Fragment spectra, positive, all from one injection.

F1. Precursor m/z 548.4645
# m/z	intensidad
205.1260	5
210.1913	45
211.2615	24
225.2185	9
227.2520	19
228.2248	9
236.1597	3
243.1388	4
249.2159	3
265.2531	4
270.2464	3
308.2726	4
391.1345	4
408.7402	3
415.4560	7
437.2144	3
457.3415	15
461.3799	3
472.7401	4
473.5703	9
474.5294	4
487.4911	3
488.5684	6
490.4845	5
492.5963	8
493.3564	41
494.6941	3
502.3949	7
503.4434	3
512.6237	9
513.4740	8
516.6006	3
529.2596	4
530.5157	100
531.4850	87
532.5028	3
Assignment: Tentative composition C34H62NO4+. This scan alone may not settle the call. Some main peaks are unassigned, so the spectrum may be mixed. Eluted at 48.2 min.

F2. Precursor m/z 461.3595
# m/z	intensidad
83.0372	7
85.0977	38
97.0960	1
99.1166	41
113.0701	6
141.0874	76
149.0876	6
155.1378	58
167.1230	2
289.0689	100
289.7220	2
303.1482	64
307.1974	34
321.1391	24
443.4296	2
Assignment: Fragments with one fitting formula: 113.0701 C5H9N2O+, 99.1166 C7H15+. No confident formula. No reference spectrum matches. Eluted at 48.5 min.

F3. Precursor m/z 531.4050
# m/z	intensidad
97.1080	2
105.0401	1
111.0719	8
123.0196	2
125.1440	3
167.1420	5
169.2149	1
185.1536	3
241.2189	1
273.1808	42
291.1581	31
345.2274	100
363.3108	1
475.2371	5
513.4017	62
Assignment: Tentative composition C30H59O5S+. This scan alone may not settle the call. Some main peaks are unassigned, so the spectrum may be mixed. Eluted at 48.6 min.

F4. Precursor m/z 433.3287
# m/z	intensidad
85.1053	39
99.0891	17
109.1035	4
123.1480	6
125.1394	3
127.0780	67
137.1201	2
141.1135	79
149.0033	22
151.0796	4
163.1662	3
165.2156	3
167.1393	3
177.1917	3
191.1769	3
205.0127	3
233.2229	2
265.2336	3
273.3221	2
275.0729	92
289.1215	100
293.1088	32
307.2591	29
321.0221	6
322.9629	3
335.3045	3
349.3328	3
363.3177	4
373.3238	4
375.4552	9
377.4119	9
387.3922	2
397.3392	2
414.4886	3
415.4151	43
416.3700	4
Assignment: The ion is C27H45O4+. This scan alone may not settle the call. Some main peaks are unassigned, so the spectrum may be mixed. Eluted at 48.7 min.

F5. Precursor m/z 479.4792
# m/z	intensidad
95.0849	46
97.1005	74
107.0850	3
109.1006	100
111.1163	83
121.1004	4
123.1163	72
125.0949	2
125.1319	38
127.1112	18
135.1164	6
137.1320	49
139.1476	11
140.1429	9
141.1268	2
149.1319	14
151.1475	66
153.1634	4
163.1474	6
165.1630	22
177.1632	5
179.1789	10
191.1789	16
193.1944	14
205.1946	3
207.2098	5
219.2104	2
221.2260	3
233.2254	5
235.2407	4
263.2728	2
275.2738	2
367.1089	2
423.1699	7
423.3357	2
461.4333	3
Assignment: Tentative composition C32H63O2+. This scan alone may not settle the call. Estimated probability 0.73. Eluted at 48.9 min.
Peak assignments: 95.0849 C7H11+; 97.1005 C7H13+; 109.1006 C8H13+; 111.1163 C8H15+; 121.1004 C9H13+; 123.1163 C9H15+; 125.1319 C9H17+; 127.1112 C8H15O+; 135.1164 C10H15+; 137.1320 C10H17+; 139.1476 C10H19+; 149.1319 C11H17+; 151.1475 C11H19+; 153.1634 C11H21+; 163.1474 C12H19+; 165.1630 C12H21+; 177.1632 C13H21+; 179.1789 C13H23+; 191.1789 C14H23+; 193.1944 C14H25+; 207.2098 C15H27+; 233.2254 C17H29+

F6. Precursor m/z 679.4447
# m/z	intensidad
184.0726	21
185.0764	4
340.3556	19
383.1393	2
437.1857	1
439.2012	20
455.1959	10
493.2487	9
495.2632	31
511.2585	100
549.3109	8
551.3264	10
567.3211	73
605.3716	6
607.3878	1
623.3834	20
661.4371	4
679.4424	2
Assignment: Tentative composition C42H64O5P+. Estimated probability 0.53. Eluted at 48.9 min.
Ranked candidates for C42H63O5P [M+H]+: CC(C)(C)c1ccc(OP(=O)(Oc2ccc(C(C)(C)C)cc2C(C)(C)C)Oc2ccc(C(C)(C)CO)cc2C(C)(C)C)c(C(C)(C)C)c1 (in silico), p=0.14; not listed, p=0.86
Peak assignments: 439.2012 C26H32O4P+; 455.1959 C26H32O5P+; 493.2487 C30H38O4P+; 495.2632 C30H40O4P+; 511.2585 C30H40O5P+; 549.3109 C34H46O4P+; 551.3264 C34H48O4P+; 567.3211 C34H48O5P+; 605.3716 C38H54O4P+ (loss of C4H10O); 623.3834 C38H56O5P+ (loss of C4H8); 679.4424 C42H64O5P+ precursor

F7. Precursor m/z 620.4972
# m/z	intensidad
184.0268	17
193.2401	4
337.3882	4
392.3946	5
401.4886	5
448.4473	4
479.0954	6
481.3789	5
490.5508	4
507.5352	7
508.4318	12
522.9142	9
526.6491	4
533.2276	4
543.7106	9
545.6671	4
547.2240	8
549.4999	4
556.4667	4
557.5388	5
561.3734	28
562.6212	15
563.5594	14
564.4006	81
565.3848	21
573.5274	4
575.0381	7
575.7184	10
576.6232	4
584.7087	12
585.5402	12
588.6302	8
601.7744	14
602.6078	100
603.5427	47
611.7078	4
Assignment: The ion is C34H71NO6P+. This scan alone may not settle the call. Eluted at 48.9 min.

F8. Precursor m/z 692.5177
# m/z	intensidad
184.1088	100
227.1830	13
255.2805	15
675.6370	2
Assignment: Tentative composition C37H75NO8P+. Estimated probability 0.52. Eluted at 49.3 min.
Peak assignments: 184.1088 C6H19NO3P+

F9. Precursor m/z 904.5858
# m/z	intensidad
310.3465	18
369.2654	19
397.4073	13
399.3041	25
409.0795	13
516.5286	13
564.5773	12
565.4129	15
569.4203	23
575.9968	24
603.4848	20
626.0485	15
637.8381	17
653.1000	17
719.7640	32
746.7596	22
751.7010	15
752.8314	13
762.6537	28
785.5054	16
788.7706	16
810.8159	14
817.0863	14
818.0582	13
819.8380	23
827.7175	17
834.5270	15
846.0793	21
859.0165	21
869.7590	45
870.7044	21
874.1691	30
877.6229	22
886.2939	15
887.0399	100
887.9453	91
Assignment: Tentative composition C47H87NO13P+. Some main peaks are unassigned, so the spectrum may be mixed. Eluted at 49.4 min.

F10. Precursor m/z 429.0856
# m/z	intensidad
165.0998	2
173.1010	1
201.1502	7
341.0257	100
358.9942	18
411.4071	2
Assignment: Likely siloxane background ion. This scan alone may not settle the call. Estimated probability 0.93. Eluted at 49.5 min.

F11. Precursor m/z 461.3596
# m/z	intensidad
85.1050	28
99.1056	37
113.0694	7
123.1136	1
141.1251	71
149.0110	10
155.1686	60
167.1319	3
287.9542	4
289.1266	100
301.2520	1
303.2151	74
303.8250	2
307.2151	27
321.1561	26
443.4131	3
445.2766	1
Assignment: Tentative composition C29H49O4+. This scan alone may not settle the call. Some main peaks are unassigned, so the spectrum may be mixed. Eluted at 49.6 min.

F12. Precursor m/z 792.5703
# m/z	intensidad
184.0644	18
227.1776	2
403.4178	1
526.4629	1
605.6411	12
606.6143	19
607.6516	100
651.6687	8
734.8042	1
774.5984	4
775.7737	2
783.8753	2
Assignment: Tentative composition C42H83NO10P+. Some main peaks are unassigned, so the spectrum may be mixed. Eluted at 49.7 min.

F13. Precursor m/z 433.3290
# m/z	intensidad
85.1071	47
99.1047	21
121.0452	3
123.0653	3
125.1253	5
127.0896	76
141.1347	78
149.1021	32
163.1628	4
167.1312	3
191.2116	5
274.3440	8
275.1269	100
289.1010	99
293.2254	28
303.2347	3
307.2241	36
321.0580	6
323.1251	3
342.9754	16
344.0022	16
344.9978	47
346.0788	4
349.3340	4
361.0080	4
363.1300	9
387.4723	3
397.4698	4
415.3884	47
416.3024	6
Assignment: Tentative composition C27H45O4+. This scan alone may not settle the call. Eluted at 49.7 min.

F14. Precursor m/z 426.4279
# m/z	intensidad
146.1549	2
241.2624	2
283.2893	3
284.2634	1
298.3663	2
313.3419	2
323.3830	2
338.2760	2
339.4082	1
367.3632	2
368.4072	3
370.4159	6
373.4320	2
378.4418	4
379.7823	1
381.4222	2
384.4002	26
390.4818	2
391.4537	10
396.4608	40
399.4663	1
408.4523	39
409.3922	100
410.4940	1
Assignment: The ion is C27H56NO2+. This scan alone may not settle the call. Eluted at 49.8 min.

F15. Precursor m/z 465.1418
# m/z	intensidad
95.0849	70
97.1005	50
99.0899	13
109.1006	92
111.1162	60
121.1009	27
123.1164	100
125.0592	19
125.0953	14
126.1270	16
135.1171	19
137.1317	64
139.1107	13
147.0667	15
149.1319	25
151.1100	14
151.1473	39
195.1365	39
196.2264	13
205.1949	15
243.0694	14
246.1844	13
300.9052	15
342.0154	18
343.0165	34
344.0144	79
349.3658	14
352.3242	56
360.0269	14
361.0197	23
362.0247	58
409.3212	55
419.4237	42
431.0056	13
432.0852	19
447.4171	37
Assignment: Fragments with one fitting formula: 151.1473 C11H19+, 149.1319 C11H17+, 137.1317 C10H17+, 126.1270 C8H16N+, 125.0953 C8H13O+, 125.0592 C7H9O2+, 123.1164 C9H15+, 121.1009 C9H13+, 111.1162 C8H15+, 109.1006 C8H13+, 97.1005 C7H13+, 95.0849 C7H11+. No confident formula. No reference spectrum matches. Eluted at 49.9 min.

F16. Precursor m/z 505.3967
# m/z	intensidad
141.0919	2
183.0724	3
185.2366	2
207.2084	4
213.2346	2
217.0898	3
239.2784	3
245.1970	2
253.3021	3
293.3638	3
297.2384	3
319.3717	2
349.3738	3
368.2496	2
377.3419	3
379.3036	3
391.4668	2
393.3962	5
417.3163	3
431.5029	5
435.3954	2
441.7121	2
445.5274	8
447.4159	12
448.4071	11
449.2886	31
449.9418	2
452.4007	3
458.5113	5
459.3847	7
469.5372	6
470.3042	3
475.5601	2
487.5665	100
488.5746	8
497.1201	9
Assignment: Tentative composition C30H53N2O4+. This scan alone may not settle the call. Eluted at 49.9 min.

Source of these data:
Species: Homo sapiens
MS platform: LTQ Orbitrap Velos
Sample metadata: method: lipidomics, positive mode, HSS T3 column, LTQ Orbitrap Velos; extract: MPLEx chloroform phase (lipids); treatment: mock infection; time: 12 h; material: primary human microvascular endothelial cells
Data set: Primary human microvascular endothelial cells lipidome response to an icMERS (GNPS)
